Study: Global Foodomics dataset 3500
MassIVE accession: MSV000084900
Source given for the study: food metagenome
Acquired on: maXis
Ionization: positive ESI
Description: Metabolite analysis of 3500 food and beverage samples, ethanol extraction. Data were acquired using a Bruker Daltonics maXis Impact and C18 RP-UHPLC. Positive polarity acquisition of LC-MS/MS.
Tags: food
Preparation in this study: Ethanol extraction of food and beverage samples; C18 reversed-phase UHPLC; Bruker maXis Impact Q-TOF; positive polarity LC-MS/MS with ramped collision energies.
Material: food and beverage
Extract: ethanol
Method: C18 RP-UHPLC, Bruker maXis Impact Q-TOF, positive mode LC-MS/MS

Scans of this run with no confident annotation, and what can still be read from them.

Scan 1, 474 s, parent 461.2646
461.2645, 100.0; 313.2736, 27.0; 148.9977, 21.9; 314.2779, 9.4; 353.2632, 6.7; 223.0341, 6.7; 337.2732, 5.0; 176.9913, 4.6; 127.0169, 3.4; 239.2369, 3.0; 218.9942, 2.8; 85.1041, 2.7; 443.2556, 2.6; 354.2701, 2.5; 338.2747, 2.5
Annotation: Tentatively CCCCCCCCCCCCCCCC(=O)OCC(O)COP(=O)(O)OCC or a related isomer (C21H43O7P, [M+Na]+). Likely class: Glycerophospholipids. Confidence 0.67.
Chance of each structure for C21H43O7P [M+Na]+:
  CCCCCCCCCCCCCCCC(=O)OCC(O)COP(=O)(O)OCC, p=0.67
  other, p=0.33
Assigned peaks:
  148.9977 = C2H7NaO4P+
  176.9913 = C3H7NaO5P+
  223.0341 = C5H13NaO6P+
  239.2369 = C16H31O+
  313.2736 = C19H37O3+
  337.2732 = C19H38NaO3+
  443.2556 = C21H41NaO6P+ (H2O lost)
  461.2645 = C21H43NaO7P+ (precursor)

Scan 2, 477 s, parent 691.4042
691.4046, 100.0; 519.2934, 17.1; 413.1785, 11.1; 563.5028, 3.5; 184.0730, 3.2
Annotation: C36H60NaO11+; most likely C36H60O11 as [M+Na]+. No structure assigned. Confidence 0.78.
Chance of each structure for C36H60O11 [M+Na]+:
  CCC1(C2OC(C3OC(O)(CO)C(C)CC3C)CC2C)CCC(C2(C)CCC3(CC(=O)C(C)C(C(C)C(OC)C(C)C(=O)O)O3)O2)O1, p=0.11
  other, p=0.89
Assigned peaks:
  184.0730 = C9H12O4+•
  691.4046 = C36H60NaO11+ (precursor)

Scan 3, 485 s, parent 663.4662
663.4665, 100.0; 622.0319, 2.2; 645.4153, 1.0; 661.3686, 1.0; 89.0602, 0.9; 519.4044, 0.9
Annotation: Tentative composition C33H68NaO11+. This ion alone may not settle the call.
